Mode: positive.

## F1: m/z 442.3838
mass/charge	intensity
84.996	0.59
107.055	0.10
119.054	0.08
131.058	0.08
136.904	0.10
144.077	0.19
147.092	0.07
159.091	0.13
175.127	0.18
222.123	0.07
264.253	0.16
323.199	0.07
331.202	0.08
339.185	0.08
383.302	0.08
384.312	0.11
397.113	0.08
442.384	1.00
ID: Low-mass fragments fit 144.077 C5H10N3O2+. No formula scored well. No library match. RT 7.1 min.

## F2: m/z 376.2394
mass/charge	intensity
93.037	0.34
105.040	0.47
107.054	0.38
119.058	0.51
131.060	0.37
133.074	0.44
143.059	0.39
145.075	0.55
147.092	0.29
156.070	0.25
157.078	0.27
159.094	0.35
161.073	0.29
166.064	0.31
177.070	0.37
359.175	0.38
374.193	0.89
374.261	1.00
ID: No formula scored well. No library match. RT 1.2 min.

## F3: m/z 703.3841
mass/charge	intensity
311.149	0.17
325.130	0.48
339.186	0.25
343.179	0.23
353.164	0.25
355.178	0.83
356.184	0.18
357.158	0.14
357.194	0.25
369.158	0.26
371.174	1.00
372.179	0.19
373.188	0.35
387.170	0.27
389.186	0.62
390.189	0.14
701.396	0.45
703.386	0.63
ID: Tentative formulas, best first: C34H59N2O11S+ (94% of fragment height). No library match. RT 6.6 min.

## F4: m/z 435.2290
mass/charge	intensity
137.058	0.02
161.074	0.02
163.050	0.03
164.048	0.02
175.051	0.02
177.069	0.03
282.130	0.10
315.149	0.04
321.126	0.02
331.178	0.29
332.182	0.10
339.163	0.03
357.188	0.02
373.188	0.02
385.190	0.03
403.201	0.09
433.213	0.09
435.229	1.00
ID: Neutral losses: CH4O to 403.201. No formula scored well. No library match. RT 4.0 min.

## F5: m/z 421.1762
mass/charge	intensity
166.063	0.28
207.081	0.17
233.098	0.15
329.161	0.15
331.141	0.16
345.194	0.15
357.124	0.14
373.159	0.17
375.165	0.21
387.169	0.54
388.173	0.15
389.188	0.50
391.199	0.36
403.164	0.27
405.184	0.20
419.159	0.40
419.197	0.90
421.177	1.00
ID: Ion formula probably C24H25N2O5+. RT 0.9 min.

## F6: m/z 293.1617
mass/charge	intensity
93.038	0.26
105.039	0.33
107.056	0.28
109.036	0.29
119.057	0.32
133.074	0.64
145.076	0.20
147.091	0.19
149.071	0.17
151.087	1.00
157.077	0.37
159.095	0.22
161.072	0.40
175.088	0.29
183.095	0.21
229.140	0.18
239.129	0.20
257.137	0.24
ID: Neutral losses: 3 H2O to 239.129. Low-mass fragments fit 151.087 C8H11N2O+. No formula scored well. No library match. RT 2.6 min.

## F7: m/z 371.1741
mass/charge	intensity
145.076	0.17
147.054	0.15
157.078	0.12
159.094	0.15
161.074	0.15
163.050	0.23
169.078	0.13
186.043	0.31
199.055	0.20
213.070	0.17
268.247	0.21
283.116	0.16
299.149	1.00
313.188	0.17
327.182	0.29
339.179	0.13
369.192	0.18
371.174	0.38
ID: No formula scored well. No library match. RT 4.5 min.

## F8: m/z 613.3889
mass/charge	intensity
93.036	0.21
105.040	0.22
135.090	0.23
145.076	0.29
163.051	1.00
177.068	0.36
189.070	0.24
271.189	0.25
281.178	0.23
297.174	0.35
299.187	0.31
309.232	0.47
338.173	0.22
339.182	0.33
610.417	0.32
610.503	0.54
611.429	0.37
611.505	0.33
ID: No formula scored well. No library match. RT 8.4 min.

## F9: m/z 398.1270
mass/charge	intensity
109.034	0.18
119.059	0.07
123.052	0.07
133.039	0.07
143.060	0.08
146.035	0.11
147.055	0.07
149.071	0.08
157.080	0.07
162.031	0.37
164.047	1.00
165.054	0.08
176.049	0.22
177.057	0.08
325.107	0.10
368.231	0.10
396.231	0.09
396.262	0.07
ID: Low-mass fragments fit 143.060 C9H7N2+. No formula scored well. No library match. RT 0.3 min.

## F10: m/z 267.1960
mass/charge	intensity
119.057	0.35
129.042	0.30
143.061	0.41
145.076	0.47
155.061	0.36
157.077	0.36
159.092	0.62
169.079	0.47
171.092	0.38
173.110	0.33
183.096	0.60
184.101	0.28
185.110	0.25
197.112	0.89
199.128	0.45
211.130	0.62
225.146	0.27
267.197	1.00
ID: No formula scored well. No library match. RT 6.8 min.

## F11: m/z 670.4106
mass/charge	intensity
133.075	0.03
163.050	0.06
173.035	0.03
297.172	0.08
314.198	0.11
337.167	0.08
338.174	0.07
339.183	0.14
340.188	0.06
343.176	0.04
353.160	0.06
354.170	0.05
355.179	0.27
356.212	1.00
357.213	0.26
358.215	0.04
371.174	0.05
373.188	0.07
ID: Tentative formulas, best first: C34H60N3O8S+ (97% of fragment height). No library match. RT 7.2 min.

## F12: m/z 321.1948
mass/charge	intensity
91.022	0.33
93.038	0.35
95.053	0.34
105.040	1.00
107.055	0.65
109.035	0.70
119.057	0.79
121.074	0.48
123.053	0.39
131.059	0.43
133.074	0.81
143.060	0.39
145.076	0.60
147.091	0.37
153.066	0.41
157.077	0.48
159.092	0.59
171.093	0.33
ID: Low-mass fragments fit 143.060 C9H7N2+. No formula scored well. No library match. RT 3.5 min.

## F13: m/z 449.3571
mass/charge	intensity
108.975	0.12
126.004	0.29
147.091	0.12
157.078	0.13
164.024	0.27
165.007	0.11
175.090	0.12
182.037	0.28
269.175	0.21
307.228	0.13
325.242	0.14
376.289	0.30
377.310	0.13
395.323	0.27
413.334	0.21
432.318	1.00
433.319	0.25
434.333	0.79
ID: Neutral losses: 2 H2O to 413.334. No formula scored well. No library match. RT 6.2 min.

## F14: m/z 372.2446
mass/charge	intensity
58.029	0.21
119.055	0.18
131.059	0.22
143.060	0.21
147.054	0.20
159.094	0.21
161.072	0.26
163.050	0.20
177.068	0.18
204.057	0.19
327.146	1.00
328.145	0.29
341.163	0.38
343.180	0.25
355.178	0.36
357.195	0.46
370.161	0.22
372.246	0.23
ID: Low-mass fragments fit 143.060 C9H7N2+, 58.029 C2H4NO+. No formula scored well. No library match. RT 2.7 min.

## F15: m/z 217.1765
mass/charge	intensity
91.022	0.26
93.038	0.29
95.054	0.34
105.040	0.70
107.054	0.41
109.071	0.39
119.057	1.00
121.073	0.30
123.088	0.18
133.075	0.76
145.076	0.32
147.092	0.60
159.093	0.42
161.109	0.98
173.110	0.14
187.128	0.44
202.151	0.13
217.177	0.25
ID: No formula scored well. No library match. RT 7.4 min.

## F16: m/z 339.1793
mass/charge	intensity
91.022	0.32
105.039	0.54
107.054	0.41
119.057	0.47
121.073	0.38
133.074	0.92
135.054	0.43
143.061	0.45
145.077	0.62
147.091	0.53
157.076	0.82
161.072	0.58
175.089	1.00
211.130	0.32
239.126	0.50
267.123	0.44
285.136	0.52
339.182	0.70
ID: Low-mass fragments fit 143.061 C9H7N2+. No formula scored well. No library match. RT 1.2 min.

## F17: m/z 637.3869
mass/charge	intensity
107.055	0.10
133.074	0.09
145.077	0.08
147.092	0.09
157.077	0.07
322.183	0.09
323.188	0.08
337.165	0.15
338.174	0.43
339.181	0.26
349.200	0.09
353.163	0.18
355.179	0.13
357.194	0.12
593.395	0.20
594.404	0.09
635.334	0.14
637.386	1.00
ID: Neutral losses: CO2 to 593.395. No formula scored well. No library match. RT 8.1 min.

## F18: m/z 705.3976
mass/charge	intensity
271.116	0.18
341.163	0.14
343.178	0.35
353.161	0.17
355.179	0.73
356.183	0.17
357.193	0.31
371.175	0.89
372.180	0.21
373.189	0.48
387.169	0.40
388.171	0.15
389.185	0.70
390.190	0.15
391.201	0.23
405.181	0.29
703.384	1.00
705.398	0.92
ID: No formula scored well. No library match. RT 6.0 min.

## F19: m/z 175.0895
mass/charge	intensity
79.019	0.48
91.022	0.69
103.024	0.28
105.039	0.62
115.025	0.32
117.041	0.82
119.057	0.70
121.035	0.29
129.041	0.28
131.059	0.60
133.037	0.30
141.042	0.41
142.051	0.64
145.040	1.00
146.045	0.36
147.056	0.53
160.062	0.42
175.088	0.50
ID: No formula scored well. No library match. RT 6.8 min.

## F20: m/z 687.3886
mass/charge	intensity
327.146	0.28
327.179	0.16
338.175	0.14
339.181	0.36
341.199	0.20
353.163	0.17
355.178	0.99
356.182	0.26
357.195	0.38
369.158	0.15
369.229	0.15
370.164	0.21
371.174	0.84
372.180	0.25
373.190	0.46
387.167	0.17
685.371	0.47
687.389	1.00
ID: Tentative formulas, best first: C34H59N2O10S+ (100% of fragment height). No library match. RT 6.6 min.

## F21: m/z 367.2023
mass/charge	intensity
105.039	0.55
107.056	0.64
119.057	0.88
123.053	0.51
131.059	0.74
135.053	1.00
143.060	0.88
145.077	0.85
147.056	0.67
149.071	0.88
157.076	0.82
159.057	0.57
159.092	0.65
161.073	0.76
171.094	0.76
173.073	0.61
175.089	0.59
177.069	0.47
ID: Ion C22H27N2O3+, likely [M+H]+ of C22H26N2O3; structure open. Much of the strong signal is not assigned to this ion. RT 1.1 min.

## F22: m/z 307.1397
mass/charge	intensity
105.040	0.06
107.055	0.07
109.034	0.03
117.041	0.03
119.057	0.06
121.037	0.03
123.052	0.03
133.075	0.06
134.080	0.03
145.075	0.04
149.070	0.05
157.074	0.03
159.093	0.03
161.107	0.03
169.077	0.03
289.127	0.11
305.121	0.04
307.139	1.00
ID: Low-mass fragments fit 169.077 C11H9N2+, 161.107 C10H13N2+. No formula scored well. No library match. RT 0.6 min.

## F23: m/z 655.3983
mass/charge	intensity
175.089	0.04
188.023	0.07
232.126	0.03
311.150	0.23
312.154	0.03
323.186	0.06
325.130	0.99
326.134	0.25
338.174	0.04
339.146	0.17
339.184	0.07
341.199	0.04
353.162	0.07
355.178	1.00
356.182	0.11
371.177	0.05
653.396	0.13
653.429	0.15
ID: Ion formula probably C40H56NaO6+. This spectrum alone may not be enough to confirm it. Much of the strong signal is not assigned to this ion. RT 9.1 min.

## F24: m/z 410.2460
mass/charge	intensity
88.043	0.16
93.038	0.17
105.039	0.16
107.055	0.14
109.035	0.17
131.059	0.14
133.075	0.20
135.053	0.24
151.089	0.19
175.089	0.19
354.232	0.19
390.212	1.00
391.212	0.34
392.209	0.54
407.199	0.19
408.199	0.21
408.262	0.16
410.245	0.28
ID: No formula scored well. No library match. RT 0.9 min.

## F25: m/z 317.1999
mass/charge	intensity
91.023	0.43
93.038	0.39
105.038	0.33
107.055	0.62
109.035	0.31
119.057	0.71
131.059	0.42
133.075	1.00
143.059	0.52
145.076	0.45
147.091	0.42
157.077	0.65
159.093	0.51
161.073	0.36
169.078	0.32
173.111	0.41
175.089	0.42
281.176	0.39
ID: No formula scored well. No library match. RT 12.5 min.

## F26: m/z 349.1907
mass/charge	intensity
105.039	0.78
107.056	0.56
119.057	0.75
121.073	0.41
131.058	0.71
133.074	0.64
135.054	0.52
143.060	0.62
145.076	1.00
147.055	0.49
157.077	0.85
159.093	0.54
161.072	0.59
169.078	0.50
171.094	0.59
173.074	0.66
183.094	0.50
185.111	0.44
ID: No formula scored well. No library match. RT 2.4 min.

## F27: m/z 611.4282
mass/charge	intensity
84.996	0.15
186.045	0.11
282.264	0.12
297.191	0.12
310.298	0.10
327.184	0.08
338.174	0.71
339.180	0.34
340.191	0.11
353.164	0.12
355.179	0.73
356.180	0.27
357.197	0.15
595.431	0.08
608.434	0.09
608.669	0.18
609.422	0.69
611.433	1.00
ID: No formula scored well. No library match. RT 9.5 min.

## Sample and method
Organism: Sarcophyton glaucum
Acquired on: maXis
Preparation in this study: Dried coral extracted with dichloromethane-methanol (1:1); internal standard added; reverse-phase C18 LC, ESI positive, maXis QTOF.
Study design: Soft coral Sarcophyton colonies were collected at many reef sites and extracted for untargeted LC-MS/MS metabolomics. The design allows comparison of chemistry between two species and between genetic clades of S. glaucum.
Run details: latitude and longitude as deposited: 7.54 N, 134.47 E; genotype: clade D; extract: dichloromethane-methanol (1:1); method: C18 reverse phase, ESI positive, maXis; material: soft coral tissue, dried
Data set: Sarcophyton coral samples from Palau
